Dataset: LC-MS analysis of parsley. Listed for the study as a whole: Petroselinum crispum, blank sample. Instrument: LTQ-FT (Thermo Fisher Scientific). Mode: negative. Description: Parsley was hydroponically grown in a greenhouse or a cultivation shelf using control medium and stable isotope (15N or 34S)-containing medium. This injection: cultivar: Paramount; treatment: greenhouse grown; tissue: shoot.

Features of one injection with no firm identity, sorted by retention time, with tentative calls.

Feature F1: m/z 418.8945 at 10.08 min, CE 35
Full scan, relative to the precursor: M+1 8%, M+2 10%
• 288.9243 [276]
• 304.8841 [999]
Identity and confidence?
Reads as inorganic or metal-containing ion. This scan alone may not settle the call. Estimated probability 0.78.

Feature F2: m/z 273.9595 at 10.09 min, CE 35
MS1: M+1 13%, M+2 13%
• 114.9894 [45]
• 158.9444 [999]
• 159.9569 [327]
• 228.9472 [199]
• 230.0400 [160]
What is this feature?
Reads as inorganic or metal-containing ion. Estimated probability 0.65.

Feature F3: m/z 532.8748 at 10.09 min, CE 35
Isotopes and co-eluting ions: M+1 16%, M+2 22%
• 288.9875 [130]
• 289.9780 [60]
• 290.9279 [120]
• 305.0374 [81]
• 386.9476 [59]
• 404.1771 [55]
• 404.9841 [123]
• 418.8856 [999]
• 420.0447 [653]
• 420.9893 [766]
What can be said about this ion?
Reads as inorganic or metal-containing ion. This scan alone may not settle the call. Estimated probability 0.78.

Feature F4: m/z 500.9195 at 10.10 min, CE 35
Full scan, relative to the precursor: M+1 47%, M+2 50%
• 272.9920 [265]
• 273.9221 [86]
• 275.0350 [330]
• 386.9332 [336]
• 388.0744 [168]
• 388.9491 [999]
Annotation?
Reads as inorganic or metal-containing ion. This scan alone may not settle the call. Estimated probability 0.78.

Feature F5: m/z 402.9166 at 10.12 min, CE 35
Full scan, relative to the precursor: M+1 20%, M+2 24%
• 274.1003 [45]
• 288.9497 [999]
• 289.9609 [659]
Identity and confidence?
Reads as inorganic or metal-containing ion. This scan alone may not settle the call. Estimated probability 0.78.

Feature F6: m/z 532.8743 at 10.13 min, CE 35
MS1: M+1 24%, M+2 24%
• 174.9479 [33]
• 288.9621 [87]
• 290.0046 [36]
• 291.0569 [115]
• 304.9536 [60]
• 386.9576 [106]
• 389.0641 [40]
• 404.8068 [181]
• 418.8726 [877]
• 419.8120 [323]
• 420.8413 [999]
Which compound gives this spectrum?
Reads as inorganic or metal-containing ion. Estimated probability 0.65.

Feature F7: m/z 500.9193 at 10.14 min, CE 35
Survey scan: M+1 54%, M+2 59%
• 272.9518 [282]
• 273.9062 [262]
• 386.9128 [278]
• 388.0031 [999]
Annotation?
Reads as inorganic or metal-containing ion. Estimated probability 0.65.

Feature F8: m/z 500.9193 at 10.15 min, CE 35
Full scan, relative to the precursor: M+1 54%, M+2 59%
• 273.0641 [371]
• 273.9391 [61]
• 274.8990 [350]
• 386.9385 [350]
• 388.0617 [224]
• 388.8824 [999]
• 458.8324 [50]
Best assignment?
Reads as inorganic or metal-containing ion. Estimated probability 0.65.

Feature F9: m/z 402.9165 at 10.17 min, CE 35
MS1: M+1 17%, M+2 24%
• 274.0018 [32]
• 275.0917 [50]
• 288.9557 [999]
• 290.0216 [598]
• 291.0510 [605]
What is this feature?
Reads as inorganic or metal-containing ion. This scan alone may not settle the call. Estimated probability 0.78.

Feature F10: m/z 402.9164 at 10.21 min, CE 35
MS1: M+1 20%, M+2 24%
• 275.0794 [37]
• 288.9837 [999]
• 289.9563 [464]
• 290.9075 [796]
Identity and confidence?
Reads as inorganic or metal-containing ion. Estimated probability 0.65.

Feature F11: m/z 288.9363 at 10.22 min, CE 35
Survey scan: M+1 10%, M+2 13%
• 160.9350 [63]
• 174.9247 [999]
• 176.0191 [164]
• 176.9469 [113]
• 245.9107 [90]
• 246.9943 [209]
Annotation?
Reads as inorganic or metal-containing ion. Estimated probability 0.65.

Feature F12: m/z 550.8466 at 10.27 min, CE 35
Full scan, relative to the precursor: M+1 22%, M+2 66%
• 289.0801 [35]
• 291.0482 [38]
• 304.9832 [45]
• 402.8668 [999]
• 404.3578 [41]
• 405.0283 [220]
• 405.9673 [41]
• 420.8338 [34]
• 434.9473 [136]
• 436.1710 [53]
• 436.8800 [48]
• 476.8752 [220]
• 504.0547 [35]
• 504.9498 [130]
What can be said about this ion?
Reads as inorganic or metal-containing ion. Estimated probability 0.65.

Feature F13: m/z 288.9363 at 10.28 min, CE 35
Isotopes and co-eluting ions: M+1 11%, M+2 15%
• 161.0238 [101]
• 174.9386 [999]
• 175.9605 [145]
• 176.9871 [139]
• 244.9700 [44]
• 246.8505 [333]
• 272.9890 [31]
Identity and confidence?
Reads as inorganic or metal-containing ion. Estimated probability 0.65.

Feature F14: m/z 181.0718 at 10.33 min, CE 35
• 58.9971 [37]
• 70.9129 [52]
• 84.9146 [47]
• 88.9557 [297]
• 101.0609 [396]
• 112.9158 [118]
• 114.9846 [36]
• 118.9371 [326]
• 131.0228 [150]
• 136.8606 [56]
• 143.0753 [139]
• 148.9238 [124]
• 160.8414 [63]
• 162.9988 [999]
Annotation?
Best ion formula, uncertain: C6H13O6-. Some main peaks are unassigned, so the spectrum may be mixed. The spectrum may be mixed.

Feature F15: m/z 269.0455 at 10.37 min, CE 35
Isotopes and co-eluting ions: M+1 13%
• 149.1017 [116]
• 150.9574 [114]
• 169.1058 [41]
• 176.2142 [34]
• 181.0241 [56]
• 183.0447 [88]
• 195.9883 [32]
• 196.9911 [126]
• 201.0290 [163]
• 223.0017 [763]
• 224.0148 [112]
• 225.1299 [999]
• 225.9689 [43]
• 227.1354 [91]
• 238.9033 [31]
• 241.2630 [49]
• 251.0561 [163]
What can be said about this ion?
Best ion formula, uncertain: C15H9O5-. This scan alone may not settle the call. Some main peaks are unassigned, so the spectrum may be mixed.

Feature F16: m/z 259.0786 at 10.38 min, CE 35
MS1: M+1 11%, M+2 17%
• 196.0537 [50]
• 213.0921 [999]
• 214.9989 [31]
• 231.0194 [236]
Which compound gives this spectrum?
Formula candidates: C15H15O2S-, score 0.58. Top candidate: [M-H]- of C15H16O2S. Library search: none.
